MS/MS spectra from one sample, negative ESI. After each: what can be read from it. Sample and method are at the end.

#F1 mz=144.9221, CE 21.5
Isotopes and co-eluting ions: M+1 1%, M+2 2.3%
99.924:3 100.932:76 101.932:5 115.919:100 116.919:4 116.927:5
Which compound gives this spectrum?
Likely inorganic or metal-containing ion. Confidence 0.80. Eluted at 212 s.

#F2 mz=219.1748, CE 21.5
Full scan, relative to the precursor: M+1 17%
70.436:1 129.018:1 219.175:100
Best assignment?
Ion formula probably C15H23O-. A better scan would help confirm this. Eluted at 220 s.

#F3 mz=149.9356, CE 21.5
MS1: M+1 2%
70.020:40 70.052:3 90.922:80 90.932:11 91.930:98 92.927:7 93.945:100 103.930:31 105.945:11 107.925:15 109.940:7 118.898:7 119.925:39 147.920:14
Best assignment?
Likely inorganic or metal-containing ion. Confidence 0.80. Eluted at 218 s.

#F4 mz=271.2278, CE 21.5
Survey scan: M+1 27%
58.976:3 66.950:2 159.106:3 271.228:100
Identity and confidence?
Ion formula probably C16H31O3-. Eluted at 219 s.

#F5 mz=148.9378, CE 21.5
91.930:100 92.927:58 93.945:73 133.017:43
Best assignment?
Likely inorganic or metal-containing ion. A better scan would help confirm this. Confidence 0.78. The spectrum may be mixed. Eluted at 224 s.

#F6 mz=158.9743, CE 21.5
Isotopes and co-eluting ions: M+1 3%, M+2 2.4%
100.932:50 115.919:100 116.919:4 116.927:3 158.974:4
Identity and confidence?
Likely inorganic or metal-containing ion. Confidence 0.80. Eluted at 226 s.

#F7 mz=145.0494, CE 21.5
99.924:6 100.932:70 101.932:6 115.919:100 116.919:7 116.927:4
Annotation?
Likely inorganic or metal-containing ion. Confidence 0.80. The spectrum may be mixed. Eluted at 220 s.

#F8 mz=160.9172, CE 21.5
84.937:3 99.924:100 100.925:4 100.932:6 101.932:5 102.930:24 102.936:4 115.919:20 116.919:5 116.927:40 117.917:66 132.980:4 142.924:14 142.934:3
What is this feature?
Likely inorganic or metal-containing ion. Confidence 0.80. The spectrum may be mixed. Eluted at 221 s.

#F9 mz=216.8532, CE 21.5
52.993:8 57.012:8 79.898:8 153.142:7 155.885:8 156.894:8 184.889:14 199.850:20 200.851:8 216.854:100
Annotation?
Likely inorganic or metal-containing ion. Confidence 0.80. Eluted at 213 s.

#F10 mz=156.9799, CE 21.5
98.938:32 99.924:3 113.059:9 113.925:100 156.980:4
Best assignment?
Likely inorganic or metal-containing ion. Confidence 0.80. Eluted at 210 s.

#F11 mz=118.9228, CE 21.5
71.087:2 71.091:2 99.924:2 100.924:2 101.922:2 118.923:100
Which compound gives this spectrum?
Likely inorganic or metal-containing ion. Confidence 0.80. Eluted at 210 s.

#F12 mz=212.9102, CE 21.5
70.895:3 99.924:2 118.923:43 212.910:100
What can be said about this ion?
Likely inorganic or metal-containing ion. Confidence 0.80. Eluted at 216 s.

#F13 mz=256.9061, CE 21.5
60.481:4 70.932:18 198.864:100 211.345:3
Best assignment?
Likely inorganic or metal-containing ion. A better scan would help confirm this. Confidence 0.78. Eluted at 226 s.

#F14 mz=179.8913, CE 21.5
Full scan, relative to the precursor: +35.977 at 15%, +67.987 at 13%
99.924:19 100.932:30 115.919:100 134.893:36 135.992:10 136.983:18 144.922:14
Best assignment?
Likely inorganic or metal-containing ion. Confidence 0.80. Eluted at 222 s.

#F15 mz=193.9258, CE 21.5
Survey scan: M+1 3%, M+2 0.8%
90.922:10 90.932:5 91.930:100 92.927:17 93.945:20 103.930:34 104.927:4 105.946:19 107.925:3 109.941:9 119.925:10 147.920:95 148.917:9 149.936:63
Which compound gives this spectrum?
Likely inorganic or metal-containing ion. Confidence 0.80. Eluted at 224 s.

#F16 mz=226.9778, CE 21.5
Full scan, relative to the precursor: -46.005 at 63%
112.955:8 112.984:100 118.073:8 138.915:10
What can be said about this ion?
Likely inorganic or metal-containing ion. Confidence 0.65. Eluted at 211 s.

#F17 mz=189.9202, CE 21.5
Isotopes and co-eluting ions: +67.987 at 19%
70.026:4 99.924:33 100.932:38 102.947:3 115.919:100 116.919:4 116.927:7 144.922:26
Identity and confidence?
Likely inorganic or metal-containing ion. Confidence 0.80. Eluted at 215 s.

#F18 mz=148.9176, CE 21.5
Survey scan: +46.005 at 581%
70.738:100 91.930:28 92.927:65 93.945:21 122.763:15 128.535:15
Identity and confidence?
Likely inorganic or metal-containing ion. A better scan would help confirm this. Confidence 0.78. Eluted at 222 s.

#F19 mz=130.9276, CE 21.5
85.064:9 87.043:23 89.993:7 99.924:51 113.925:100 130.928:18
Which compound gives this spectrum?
Likely inorganic or metal-containing ion. Confidence 0.80. Eluted at 219 s.

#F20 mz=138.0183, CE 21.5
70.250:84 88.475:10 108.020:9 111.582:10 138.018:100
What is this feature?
Likely inorganic or metal-containing ion. A better scan would help confirm this. Confidence 0.78. Eluted at 211 s.

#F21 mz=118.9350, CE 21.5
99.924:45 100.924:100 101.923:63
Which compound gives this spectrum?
Likely inorganic or metal-containing ion. A better scan would help confirm this. Confidence 0.78. The spectrum may be mixed. Eluted at 217 s.

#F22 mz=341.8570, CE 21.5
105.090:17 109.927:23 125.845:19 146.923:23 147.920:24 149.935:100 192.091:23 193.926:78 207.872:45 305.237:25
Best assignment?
Likely inorganic or metal-containing ion. Confidence 0.80. Eluted at 219 s.

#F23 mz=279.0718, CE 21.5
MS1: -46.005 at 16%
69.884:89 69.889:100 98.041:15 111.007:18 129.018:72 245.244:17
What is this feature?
Ion formula probably C10H15O9-. A better scan would help confirm this. Much of the strong signal is not assigned to this ion. Eluted at 217 s.

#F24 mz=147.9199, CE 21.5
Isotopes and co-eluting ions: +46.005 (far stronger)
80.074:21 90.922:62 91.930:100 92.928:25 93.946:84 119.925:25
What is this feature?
Likely inorganic or metal-containing ion. Confidence 0.80. Eluted at 220 s.

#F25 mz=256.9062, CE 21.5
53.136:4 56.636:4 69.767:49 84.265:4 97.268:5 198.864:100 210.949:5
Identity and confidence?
Likely inorganic or metal-containing ion. A better scan would help confirm this. Confidence 0.78. Eluted at 215 s.

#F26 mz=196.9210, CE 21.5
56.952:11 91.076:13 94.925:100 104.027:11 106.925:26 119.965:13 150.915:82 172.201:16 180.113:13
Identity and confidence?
Likely inorganic or metal-containing ion. A better scan would help confirm this. Confidence 0.78. Eluted at 225 s.

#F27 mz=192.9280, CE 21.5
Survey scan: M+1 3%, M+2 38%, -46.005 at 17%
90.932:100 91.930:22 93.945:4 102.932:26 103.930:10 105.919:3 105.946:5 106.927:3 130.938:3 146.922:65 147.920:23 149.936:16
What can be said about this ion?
Likely inorganic or metal-containing ion. Confidence 0.80. Eluted at 214 s.

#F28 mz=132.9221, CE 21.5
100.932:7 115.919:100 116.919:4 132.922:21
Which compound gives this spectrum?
Likely inorganic or metal-containing ion. A better scan would help confirm this. Confidence 0.77. Eluted at 215 s.

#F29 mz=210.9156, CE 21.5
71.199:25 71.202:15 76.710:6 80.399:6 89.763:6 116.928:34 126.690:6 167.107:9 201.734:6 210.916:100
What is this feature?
Likely inorganic or metal-containing ion. A better scan would help confirm this. Confidence 0.78. Eluted at 215 s.

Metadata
Source: Solanum lycopersicum
Mass spectrometer: Thermo Q Exactive Plus Orbitrap
Preparation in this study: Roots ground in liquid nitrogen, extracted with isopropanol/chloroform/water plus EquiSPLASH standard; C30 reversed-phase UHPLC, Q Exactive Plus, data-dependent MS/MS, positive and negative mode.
Treatment: hypoxia (48 h waterlogging)
Extract: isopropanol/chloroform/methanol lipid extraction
Strain: Moneymaker
Material: roots
Method: C30 reversed phase, negative mode
Dataset: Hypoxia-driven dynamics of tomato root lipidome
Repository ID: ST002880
